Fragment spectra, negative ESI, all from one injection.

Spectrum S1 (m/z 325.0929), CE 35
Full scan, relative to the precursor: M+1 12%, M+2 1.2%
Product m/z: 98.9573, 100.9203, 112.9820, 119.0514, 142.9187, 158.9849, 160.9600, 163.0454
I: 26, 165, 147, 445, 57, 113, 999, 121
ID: Best ion formula, uncertain: C15H17O8-. This scan alone may not settle the call. Some main peaks are unassigned, so the spectrum may be mixed. It comes off at 2332 s.

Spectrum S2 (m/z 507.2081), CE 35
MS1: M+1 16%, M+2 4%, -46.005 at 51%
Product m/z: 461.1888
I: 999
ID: Best ion formula, uncertain: C22H35O13-. This scan alone may not settle the call. Some main peaks are unassigned, so the spectrum may be mixed. It comes off at 2295 s.

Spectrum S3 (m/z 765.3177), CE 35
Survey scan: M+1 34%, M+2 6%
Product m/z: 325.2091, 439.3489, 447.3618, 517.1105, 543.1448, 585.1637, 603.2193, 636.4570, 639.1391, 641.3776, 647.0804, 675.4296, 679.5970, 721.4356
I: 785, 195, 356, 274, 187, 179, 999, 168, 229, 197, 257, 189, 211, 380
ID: Best ion formula, uncertain: C34H53O19-. This scan alone may not settle the call. Some main peaks are unassigned, so the spectrum may be mixed. It comes off at 2316 s.

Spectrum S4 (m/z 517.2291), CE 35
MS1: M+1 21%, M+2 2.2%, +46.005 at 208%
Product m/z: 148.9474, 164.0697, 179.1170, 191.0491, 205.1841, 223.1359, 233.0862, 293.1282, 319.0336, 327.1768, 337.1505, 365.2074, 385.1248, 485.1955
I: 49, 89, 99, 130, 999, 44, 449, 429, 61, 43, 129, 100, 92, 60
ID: Best ion formula, uncertain: C24H37O12-. This ion alone may not settle the call. Some main peaks are unassigned, so the spectrum may be mixed. It comes off at 2309 s.

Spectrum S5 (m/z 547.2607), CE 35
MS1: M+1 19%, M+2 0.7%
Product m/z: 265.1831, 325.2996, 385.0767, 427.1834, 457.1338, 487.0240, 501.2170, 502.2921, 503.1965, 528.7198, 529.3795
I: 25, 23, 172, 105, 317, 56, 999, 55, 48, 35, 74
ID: Ranked ion formulas (unconfirmed): C35H35N2O4-, score 0.19. It comes off at 2272 s.

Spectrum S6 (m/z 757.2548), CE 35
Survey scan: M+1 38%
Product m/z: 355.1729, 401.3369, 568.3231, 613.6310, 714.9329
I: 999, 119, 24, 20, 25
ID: Best ion formula, uncertain: C34H45O19-. This scan alone may not settle the call. It comes off at 2293 s.

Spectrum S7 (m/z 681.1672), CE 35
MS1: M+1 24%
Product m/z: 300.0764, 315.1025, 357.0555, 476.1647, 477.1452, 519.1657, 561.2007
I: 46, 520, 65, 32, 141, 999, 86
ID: Best ion formula, uncertain: C30H33O18-. This scan alone may not settle the call. It comes off at 2328 s.
Assigned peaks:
  315.1025 C21H15O3-

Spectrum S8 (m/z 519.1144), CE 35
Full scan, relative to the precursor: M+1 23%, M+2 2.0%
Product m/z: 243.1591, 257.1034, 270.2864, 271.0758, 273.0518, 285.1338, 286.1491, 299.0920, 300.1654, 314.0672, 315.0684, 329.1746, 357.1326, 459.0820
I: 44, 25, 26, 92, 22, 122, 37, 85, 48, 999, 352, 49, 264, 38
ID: Best ion formula, uncertain: C24H23O13-. This scan alone may not settle the call. It comes off at 2332 s.

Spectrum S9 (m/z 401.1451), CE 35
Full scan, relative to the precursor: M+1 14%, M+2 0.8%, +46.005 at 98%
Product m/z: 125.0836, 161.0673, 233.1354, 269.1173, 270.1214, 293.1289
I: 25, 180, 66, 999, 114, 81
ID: Composition C18H25O10-; not identified further. This scan alone may not settle the call. It comes off at 2284 s.
Assigned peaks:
  269.1173 C17H17O3- loss of CH8O7

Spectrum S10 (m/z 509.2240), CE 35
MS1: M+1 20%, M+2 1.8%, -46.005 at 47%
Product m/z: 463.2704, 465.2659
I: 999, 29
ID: Best ion formula, uncertain: C22H37O13-. This ion alone may not settle the call. Some main peaks are unassigned, so the spectrum may be mixed. It comes off at 2305 s.

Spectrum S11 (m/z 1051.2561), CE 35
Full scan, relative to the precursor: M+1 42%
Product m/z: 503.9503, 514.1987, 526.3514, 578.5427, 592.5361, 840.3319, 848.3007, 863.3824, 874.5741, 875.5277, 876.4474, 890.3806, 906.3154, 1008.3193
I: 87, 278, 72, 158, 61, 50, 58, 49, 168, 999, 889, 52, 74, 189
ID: Best ion formula, uncertain: C46H51O28-. This scan alone may not settle the call. Some main peaks are unassigned, so the spectrum may be mixed. It comes off at 2324 s.

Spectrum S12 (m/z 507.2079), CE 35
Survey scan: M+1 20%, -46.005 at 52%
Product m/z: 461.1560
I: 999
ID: Best ion formula, uncertain: C22H35O13-. This scan alone may not settle the call. Some main peaks are unassigned, so the spectrum may be mixed. It comes off at 2291 s.

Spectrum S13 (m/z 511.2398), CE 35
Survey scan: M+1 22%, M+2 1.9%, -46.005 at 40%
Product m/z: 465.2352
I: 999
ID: Best ion formula, uncertain: C22H39O13-. It comes off at 2340 s.
Assigned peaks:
  465.2352 C21H37O11- loss of CH2O2

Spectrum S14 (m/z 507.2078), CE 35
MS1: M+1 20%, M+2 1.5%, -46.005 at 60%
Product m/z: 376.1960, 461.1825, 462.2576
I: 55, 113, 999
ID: Composition C22H35O13-; not identified further. This scan alone may not settle the call. Some main peaks are unassigned, so the spectrum may be mixed. It comes off at 2276 s.

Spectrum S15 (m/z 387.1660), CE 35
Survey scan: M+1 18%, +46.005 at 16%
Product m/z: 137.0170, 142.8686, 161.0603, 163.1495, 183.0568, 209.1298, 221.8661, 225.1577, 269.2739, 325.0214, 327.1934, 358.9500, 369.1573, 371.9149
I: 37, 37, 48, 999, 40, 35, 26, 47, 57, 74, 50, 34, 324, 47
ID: Ranked ion formulas (unconfirmed): C19H23N4O5-, score 0.14. It comes off at 2269 s.

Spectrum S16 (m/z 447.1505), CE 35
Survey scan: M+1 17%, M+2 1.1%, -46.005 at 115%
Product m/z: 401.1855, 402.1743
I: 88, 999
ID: Composition C19H27O12-; not identified further. This ion alone may not settle the call. Some main peaks are unassigned, so the spectrum may be mixed. It comes off at 2282 s.

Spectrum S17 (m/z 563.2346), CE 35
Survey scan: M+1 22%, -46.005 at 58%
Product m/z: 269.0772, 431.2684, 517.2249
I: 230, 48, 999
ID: Composition C25H39O14-; not identified further. This scan alone may not settle the call. It comes off at 2308 s.

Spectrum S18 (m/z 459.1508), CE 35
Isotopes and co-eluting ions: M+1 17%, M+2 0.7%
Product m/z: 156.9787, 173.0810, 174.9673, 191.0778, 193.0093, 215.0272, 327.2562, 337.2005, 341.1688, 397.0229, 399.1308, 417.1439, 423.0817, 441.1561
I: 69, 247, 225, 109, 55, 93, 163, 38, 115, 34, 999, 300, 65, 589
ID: Best ion formula, uncertain: C20H27O12-. It comes off at 2317 s.

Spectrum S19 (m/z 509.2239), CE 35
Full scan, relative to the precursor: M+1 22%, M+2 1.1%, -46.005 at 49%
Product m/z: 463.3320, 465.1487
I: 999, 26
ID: Best ion formula, uncertain: C22H37O13-. This ion alone may not settle the call. Some main peaks are unassigned, so the spectrum may be mixed. It comes off at 2304 s.

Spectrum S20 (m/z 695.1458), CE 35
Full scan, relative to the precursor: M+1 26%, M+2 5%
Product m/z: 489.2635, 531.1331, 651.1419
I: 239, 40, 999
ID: Best ion formula, uncertain: C30H31O19-. This scan alone may not settle the call. Some main peaks are unassigned, so the spectrum may be mixed. It comes off at 2299 s.

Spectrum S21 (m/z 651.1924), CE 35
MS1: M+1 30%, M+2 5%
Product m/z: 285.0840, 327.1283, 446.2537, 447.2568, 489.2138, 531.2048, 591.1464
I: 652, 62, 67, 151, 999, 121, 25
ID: Best ion formula, uncertain: C30H35O16-. This scan alone may not settle the call. It comes off at 2317 s.
Assigned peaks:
  285.0840 C9H17O10-
  327.1283 C12H23O10-
  489.2138 C26H33O9- loss of C4H2O7

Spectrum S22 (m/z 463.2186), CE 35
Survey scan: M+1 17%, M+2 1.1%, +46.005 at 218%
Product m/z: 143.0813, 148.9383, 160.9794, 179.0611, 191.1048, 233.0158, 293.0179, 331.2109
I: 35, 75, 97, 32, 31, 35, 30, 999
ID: Best ion formula, uncertain: C21H35O11-. This scan alone may not settle the call. It comes off at 2310 s.

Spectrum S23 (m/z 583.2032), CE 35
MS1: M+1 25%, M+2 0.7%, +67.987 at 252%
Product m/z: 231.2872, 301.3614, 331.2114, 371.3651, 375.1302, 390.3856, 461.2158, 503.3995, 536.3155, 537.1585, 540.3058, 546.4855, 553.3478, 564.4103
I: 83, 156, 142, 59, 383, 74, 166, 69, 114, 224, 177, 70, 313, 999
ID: Best ion formula, uncertain: C27H35O14-. Some main peaks are unassigned, so the spectrum may be mixed. It comes off at 2331 s.

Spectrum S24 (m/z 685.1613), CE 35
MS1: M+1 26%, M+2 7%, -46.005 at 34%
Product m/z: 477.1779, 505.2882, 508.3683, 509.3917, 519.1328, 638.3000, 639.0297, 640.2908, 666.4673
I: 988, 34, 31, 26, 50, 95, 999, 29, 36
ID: Best ion formula, uncertain: C29H33O19-. Some main peaks are unassigned, so the spectrum may be mixed. It comes off at 2268 s.

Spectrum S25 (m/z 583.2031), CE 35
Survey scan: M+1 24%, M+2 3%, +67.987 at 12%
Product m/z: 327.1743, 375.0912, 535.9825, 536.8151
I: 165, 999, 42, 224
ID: Best ion formula, uncertain: C27H35O14-. This scan alone may not settle the call. It comes off at 2308 s.

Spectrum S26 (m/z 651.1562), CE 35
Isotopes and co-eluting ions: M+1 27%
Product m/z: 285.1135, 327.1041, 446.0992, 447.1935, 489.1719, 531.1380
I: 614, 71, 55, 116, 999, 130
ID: Best ion formula, uncertain: C29H31O17-. This scan alone may not settle the call. It comes off at 2304 s.

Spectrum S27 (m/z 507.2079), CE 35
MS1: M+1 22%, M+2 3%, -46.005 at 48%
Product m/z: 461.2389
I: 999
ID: Best ion formula, uncertain: C22H35O13-. This scan alone may not settle the call. Some main peaks are unassigned, so the spectrum may be mixed. It comes off at 2293 s.

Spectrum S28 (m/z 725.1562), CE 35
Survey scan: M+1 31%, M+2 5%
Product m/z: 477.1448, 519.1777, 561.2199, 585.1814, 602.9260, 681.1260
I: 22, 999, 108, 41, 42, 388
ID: Best ion formula, uncertain: C31H33O20-. This scan alone may not settle the call. Some main peaks are unassigned, so the spectrum may be mixed. It comes off at 2322 s.

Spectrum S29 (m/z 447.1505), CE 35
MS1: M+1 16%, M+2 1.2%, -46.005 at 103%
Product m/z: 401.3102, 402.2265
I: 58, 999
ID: Composition C19H27O12-; not identified further. This ion alone may not settle the call. Some main peaks are unassigned, so the spectrum may be mixed. It comes off at 2283 s.

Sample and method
Listed for the study as a whole: Petroselinum crispum, blank sample
MS platform: LTQ-FT (Thermo Fisher Scientific)
Sample: treatment: greenhouse grown; cultivar: Paramount; tissue: shoot; organism: Petroselinum crispum
Project: LC-MS analysis of parsley
Repository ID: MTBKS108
